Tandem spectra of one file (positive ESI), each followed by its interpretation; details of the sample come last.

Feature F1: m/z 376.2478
strong (>30%): 292.2043 [C21H26N+] 293.1899 [C21H25O+] 302.1844
medium (5-30%): 209.1267 210.1252 218.1256 275.1819 [C21H23+] 294.1887 303.1888 358.2488
weak (<5%): 125.0743 218.1628 343.2282 359.2203
Annotation: Ion formula probably C22H34NO4+. This scan alone may not settle the call. Confidence 0.76. Observed at 12.8 min.

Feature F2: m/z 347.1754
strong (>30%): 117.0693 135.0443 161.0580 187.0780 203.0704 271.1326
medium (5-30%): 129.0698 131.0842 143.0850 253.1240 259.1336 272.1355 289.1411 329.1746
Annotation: Likely calcium adduct ion: CaC18H29NO3+. Confidence 0.53. Observed at 10.8 min.

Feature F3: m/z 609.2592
strong (>30%): 609.2658 [precursor]
medium (5-30%): 591.2546 [C32H40NaO9+]
weak (<5%): 269.1871 289.1412 515.3014 531.2299 [C30H36NaO7+] 532.2379 549.2432 [C30H38NaO8+] 550.2592 559.2224 560.2398 592.2639 593.2476
Annotation: Ion formula probably C32H42NaO10+. This scan alone may not settle the call. Confidence 0.57. Observed at 20.7 min.

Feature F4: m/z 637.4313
strong (>30%): 255.2095 [C19H27+] 301.2143 [C20H29O2+]
medium (5-30%): 109.1014 [C8H13+] 123.1159 [C9H15+] 137.1357 159.1181 [C12H15+] 161.1304 [C12H17+] 199.1469 [C15H19+] 219.1374 [C14H19O2+] 233.1522 [C15H21O2+] 245.1505 [C16H21O2+] 256.2118 283.2044 [C20H27O+] 302.2165
Annotation: Ion formula probably C36H61O9+. Confidence 0.70. Observed at 11.2 min.

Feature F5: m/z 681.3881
strong (>30%): 313.1816 [C20H25O3+] 315.1965 [C20H27O3+] 331.1918 [C20H27O4+] 663.3741 [C36H55O11+]
medium (5-30%): 203.0670 257.1221 [C9H21O8+] 297.1895 [C13H29O7+] 314.1897 316.2009 332.1913 333.1972 349.1938 [C27H25+] 664.3945 681.3937
Annotation: Ion formula probably C36H57O12+. This scan alone may not settle the call. Confidence 0.62. Observed at 16.1 min.

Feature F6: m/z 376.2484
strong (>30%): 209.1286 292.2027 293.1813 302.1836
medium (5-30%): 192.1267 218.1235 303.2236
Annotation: Ion formula probably C22H34NO4+. This scan alone may not settle the call. Observed at 12.8 min.

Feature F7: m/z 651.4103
strong (>30%): 255.2108 [C19H27+] 283.2019 297.1778 301.2162 [C20H29O2+] 315.1947 [C20H27O3+] 633.4072 634.4139
medium (5-30%): 127.1086 245.1498 273.2189 [C19H29O+] 302.2208 316.1981 615.4014 616.3957
Annotation: Ion formula probably C36H59O10+. The call may need more than this one scan. Confidence 0.57. Observed at 17.4 min.

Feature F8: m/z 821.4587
strong (>30%): 297.1749 375.2145 376.2187 393.2273 [C22H33O6+]
medium (5-30%): 113.0955 [C7H13O+] 175.1485 [C13H19+] 269.1877 [C19H25O+] 298.1859 309.1665 315.1904 333.2052 [C20H29O4+] 357.2201 [C26H29O+] 394.2314 411.2403 [C22H35O7+]
Annotation: Ion formula probably C44H69O14+. Confidence 0.84. Observed at 13.3 min.
Candidates for C22H34O7 [2M+H]+, with the chance of each: 0.30 Forskolin, C=CC1(C)CC(=O)C2(O)C(C)(O1)C(OC(C)=O)C(O)C1C(C)(C)CCC(O)C12C; 0.11 Isoforskolin, C=CC1(C)CC(=O)C2(O)C(C)(O1)C(O)C(OC(C)=O)C1C(C)(C)CCC(O)C12C; 0.03 C=CC1(C)CC(=O)C2(O1)C(C)(O)C(OC(C)=O)C(O)C1C(C)(C)CCC(O)C12C; 0.56 something else

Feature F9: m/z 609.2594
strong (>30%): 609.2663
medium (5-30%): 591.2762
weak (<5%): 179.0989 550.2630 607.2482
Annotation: Ion formula probably C32H42NaO10+. This scan alone may not settle the call. Observed at 20.1 min.

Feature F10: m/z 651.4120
strong (>30%): 301.2144 [C20H29O2+] 303.2272 315.1930 [C20H27O3+] 633.4042 [C36H57O9+] 634.4248
medium (5-30%): 179.1042 199.1470 [C15H19+] 247.1662 [C16H23O2+] 255.2073 257.2253 [C19H29+] 273.2220 [C19H29O+] 283.2015 297.1831 [C20H25O2+] 316.1946
Annotation: Ion formula probably C36H59O10+. The call may need more than this one scan. Confidence 0.60. Observed at 17.5 min.

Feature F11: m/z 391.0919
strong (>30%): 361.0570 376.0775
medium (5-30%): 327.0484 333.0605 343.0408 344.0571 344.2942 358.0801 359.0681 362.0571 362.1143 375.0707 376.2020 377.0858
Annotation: Reads as metal adduct ion. Confidence 0.60. Observed at 10.7 min.

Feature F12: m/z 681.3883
strong (>30%): 315.1964 [C20H27O3+] 331.1920 [C20H27O4+] 663.3813 664.3932
medium (5-30%): 161.1307 [C12H17+] 257.1158 [C16H17O3+] 297.1909 [C13H29O7+] 313.1827 314.1897 316.1982 332.1942 349.2021 [C20H29O5+] 645.3731 664.5338
Annotation: Ion formula probably C36H57O12+. This scan alone may not settle the call. Confidence 0.67. Observed at 16.5 min.

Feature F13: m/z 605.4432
strong (>30%): 179.1059 [C11H15O2+] 233.1553 [C15H21O2+] 247.1708 [C16H23O2+] 257.2267 [C19H29+] 285.2200 [C20H29O+] 303.2315 [C20H31O2+]
medium (5-30%): 83.0855 [C6H11+] 109.0989 123.1158 [C9H15+] 187.1482 [C14H19+] 201.1629 [C15H21+] 221.1518 [C14H21O2+] 258.2323 304.2343
Annotation: Ion formula probably C36H61O7+. This scan alone may not settle the call. Confidence 0.67. Observed at 15.8 min.

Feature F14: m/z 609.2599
strong (>30%): 609.2659 [precursor]
medium (5-30%): 591.2616 [C32H40NaO9+] 592.2627
weak (<5%): 157.1443 289.1375 [C15H22NaO4+] 289.1895 376.1641 521.2295 531.2461 559.2395 559.3009 560.3364
Annotation: Ion formula probably C32H42NaO10+. This scan alone may not settle the call. Confidence 0.72. Observed at 20.6 min.

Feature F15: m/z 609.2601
strong (>30%): 591.2574 [C32H40NaO9+] 592.2539
medium (5-30%): 289.1616 447.8359 531.2372 549.2725 550.2363 559.2291 592.3876 593.2650 593.3464
weak (<5%): 95.0829 578.2375
Annotation: Ion formula probably C32H42NaO10+. This scan alone may not settle the call. Confidence 0.63. Observed at 20.7 min.

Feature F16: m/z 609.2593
strong (>30%): 591.2590 [C32H40NaO9+] 592.2691
medium (5-30%): 289.1334 531.2369 532.2310 549.2669 559.2367 593.2674
weak (<5%): 187.1078 [C11H16NaO+] 289.1896 290.1805
Annotation: Ion formula probably C32H42NaO10+. This scan alone may not settle the call. Confidence 0.68. Observed at 20.7 min.

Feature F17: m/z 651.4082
strong (>30%): 255.2103 [C19H27+] 273.2189 [C19H29O+] 283.2053 [C20H27O+] 301.2145 [C20H29O2+] 315.1946 [C20H27O3+] 633.4079 634.4202
medium (5-30%): 127.1098 [C8H15O+] 145.0970 257.2271 [C19H29+] 297.1790 303.2294 [C20H31O2+] 316.1960 615.4083
Annotation: Ion formula probably C36H59O10+. The call may need more than this one scan. Confidence 0.58. Observed at 17.4 min.

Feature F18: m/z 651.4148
strong (>30%): 301.2126 [C20H29O2+] 315.1953 [C20H27O3+] 633.4113
medium (5-30%): 127.1113 [C8H15O+] 145.0976 199.1504 245.1542 [C16H21O2+] 265.1907 273.2228 [C19H29O+] 283.2040 [C20H27O+] 297.1833 [C20H25O2+] 302.2245 316.1995 634.4220
Annotation: Ion formula probably C36H59O10+. The call may need more than this one scan. Confidence 0.68. Observed at 17.3 min.

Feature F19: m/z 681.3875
strong (>30%): 257.1166 [C16H17O3+] 313.1800 [C20H25O3+] 315.1961 [C20H27O3+] 331.1920 [C20H27O4+] 663.3768 [C36H55O11+]
medium (5-30%): 269.1878 [C19H25O+] 297.1830 [C20H25O2+] 314.1794 316.2019 332.1916 333.1985 349.1960 [C27H25+] 664.3801 665.4021
Annotation: Ion formula probably C36H57O12+. This scan alone may not settle the call. Confidence 0.64. Observed at 16.1 min.

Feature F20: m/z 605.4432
strong (>30%): 179.1057 [C11H15O2+] 233.1526 [C15H21O2+] 247.1685 [C16H23O2+] 257.2251 [C19H29+] 303.2309 [C20H31O2+]
medium (5-30%): 83.0846 [C6H11+] 109.1010 [C8H13+] 123.1161 [C9H15+] 187.1469 [C14H19+] 193.1212 [C12H17O2+] 201.1624 [C15H21+] 221.1528 [C14H21O2+] 285.2192 [C20H29O+] 304.2325
Annotation: Ion formula probably C36H61O7+. This scan alone may not settle the call. Confidence 0.66. Observed at 15.8 min.

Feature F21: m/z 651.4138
strong (>30%): 255.2084 [C19H27+] 301.2153 [C20H29O2+] 315.1979 [C20H27O3+] 633.4128 634.4168
medium (5-30%): 127.1094 199.1462 [C15H19+] 245.1512 [C16H21O2+] 273.2191 [C19H29O+] 283.2072 [C20H27O+] 297.1874 302.2169 316.1934 615.3984
Annotation: Ion formula probably C36H59O10+. The call may need more than this one scan. Confidence 0.66. Observed at 17.4 min.

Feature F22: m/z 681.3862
strong (>30%): 313.1782 [C20H25O3+] 315.1929 [C20H27O3+] 331.1892 [C20H27O4+] 663.3819
medium (5-30%): 257.1052 295.2096 [C14H31O6+] 297.2302 314.1815 316.2114 332.1912 349.2035 [C20H29O5+] 645.3724 664.3809 665.3773
Annotation: Ion formula probably C36H57O12+. This scan alone may not settle the call. Confidence 0.72. Observed at 16.5 min.

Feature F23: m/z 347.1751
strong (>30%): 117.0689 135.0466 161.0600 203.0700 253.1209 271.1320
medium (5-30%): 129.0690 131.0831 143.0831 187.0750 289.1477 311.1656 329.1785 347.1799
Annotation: Likely calcium adduct ion: CaC18H29NO3+. Confidence 0.53. Observed at 10.8 min.

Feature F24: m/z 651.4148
strong (>30%): 255.2128 [C19H27+] 297.1810 301.2162 [C20H29O2+] 315.1961 [C20H27O3+] 633.4127
medium (5-30%): 127.1126 [C8H15O+] 159.1186 173.1359 273.2181 [C19H29O+] 283.2071 [C20H27O+] 302.2159 316.2021 616.4016 634.4193
Annotation: Ion formula probably C36H59O10+. The call may need more than this one scan. Confidence 0.70. Observed at 17.4 min.

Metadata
Organism: Eremophila tietkensii
Acquired on: micrOTOF-Q II
Sample: material: leaf extract; phylogenetic clade: h11; setting: eremean
Project: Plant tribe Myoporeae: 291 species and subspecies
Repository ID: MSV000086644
